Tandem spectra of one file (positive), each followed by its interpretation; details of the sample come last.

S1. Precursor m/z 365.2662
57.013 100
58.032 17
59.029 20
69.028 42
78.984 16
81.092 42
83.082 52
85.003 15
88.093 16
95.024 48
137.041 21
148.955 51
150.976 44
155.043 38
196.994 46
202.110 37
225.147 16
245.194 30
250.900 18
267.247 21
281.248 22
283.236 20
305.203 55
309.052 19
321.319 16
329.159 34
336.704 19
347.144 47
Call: Unassigned. Observed at 2099 s.

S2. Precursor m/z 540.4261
80.977 9
84.942 5
89.035 9
102.086 6
123.142 15
133.060 5
185.115 5
223.168 4 C14H23O2+
249.294 4
283.204 4 C20H27O+
284.203 4
284.691 10
300.347 8
301.222 6
327.106 4
335.314 4
340.296 100
356.144 4
361.949 6
366.239 8
370.242 4
418.310 4
419.197 8
476.932 4
487.314 11
505.560 5
507.093 8
522.493 5
Call: Ion formula probably C31H58NO6+. Estimated probability 0.54. Observed at 2101 s.

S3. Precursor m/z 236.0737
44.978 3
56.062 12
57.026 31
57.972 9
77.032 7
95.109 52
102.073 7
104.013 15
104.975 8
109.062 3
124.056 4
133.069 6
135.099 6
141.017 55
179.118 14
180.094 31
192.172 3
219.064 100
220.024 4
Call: Ion formula C12H14NO2S+; adduct and structure open. A better scan would help confirm this. Some main peaks are unassigned, so the spectrum may be mixed. Observed at 2102 s.

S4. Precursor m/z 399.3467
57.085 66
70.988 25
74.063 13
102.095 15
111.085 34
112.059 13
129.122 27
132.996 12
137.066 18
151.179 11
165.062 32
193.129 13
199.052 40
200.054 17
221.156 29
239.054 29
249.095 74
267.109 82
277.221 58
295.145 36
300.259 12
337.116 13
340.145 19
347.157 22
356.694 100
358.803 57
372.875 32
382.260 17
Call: Ion formula probably C24H47O4+. Some main peaks are unassigned, so the spectrum may be mixed. Observed at 2102 s.

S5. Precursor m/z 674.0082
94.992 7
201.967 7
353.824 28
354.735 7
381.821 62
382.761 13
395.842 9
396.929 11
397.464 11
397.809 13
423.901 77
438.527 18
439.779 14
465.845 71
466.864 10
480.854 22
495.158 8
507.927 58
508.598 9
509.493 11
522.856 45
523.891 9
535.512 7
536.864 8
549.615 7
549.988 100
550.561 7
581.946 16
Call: Reads as inorganic or metal-containing ion. Estimated probability 0.65. Observed at 2103 s.

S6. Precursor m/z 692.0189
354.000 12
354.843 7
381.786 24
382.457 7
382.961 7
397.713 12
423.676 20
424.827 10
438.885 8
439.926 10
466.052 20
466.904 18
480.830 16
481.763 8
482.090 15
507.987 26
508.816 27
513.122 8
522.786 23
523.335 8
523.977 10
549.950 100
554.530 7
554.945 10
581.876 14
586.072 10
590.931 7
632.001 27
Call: Reads as inorganic or metal-containing ion. Estimated probability 0.65. Observed at 2103 s.

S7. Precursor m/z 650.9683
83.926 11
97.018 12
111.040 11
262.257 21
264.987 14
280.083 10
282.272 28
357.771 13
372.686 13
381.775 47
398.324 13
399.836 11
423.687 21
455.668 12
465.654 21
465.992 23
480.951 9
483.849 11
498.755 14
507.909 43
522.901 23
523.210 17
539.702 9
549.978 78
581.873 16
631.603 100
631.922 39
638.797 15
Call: Reads as inorganic or metal-containing ion. Estimated probability 0.65. Observed at 2106 s.

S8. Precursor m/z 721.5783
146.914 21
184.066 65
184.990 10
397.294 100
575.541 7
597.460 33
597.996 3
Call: Ion formula probably C42H82NaO5S+. This ion alone may not settle the call. Observed at 2106 s.

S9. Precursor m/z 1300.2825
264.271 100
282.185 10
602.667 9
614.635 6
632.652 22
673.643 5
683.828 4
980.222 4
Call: Ion formula C84H167N2O6+; adduct and structure open. A better scan would help confirm this. Observed at 2107 s.

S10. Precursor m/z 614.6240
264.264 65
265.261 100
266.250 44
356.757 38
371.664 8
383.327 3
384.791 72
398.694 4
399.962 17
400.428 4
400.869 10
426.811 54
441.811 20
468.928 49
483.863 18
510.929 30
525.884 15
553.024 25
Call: Reads as inorganic or metal-containing ion. Estimated probability 0.65. Observed at 2109 s.

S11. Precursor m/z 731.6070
86.110 3
121.012 16
184.061 100
185.057 19 C5H14O5P+
193.025 5 C6H10O5P+
Call: Ion formula probably C41H84N2O6P+. Estimated probability 0.52. Observed at 2109 s.

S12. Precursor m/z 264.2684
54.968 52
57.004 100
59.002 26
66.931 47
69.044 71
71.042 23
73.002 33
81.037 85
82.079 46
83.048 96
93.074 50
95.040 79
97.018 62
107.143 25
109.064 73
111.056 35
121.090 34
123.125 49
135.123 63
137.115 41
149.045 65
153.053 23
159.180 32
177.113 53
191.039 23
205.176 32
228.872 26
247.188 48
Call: Ion formula probably C18H34N+. May be an in-source fragment. Some main peaks are unassigned, so the spectrum may be mixed. Observed at 2110 s.

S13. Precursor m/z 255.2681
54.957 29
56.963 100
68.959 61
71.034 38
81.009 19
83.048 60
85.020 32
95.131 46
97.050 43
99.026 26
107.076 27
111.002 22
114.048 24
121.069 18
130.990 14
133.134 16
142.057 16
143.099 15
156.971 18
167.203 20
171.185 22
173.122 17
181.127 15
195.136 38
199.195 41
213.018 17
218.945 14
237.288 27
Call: Unassigned. Observed at 2110 s.

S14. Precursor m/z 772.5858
86.080 3
125.010 3
184.039 100 C11H6NO2+
185.086 7
225.053 5 C14H9O3+
227.121 3
238.987 4
315.082 8
383.665 5
425.852 6
467.945 4
509.921 11
513.973 5
526.065 3
541.776 6
551.975 3
577.991 5
591.521 3
604.998 4
650.615 7
672.680 74
714.948 6
Call: Ion formula probably C43H83NO8P+. Likely class: Glycerophospholipids. Estimated probability 0.57. Observed at 2110 s.

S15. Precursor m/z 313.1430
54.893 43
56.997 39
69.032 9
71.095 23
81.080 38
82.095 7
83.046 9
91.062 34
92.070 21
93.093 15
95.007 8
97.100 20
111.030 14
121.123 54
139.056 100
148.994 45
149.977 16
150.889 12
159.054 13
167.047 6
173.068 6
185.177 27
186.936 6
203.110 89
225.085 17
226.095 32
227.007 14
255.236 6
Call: No annotation. Observed at 2112 s.

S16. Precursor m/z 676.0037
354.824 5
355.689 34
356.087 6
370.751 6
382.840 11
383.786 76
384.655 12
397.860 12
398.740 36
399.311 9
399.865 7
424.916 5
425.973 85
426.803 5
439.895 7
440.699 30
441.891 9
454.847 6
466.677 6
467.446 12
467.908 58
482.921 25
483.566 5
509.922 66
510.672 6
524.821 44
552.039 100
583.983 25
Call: Reads as inorganic or metal-containing ion. Estimated probability 0.65. Observed at 2112 s.

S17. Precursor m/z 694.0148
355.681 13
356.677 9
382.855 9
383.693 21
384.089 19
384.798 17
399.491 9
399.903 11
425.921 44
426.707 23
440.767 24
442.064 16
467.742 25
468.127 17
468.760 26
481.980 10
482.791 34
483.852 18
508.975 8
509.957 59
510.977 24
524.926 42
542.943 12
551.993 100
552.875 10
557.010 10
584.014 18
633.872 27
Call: Reads as inorganic or metal-containing ion. Estimated probability 0.65. Observed at 2113 s.

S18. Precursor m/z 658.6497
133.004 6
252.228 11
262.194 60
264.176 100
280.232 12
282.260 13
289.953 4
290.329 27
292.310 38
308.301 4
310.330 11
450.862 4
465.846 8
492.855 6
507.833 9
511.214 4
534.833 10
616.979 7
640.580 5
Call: Ion formula probably C44H84NO2+. This ion alone may not settle the call. Observed at 2113 s.

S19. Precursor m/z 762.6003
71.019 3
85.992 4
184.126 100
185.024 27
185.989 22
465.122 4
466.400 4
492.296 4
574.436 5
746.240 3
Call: Ion formula probably C42H85NO8P+. Observed at 2114 s.

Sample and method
Organism: Homo sapiens
Acquired on: Orbitrap Eclipse
Method: MS/MS in quadrupole linear ion trap
Material: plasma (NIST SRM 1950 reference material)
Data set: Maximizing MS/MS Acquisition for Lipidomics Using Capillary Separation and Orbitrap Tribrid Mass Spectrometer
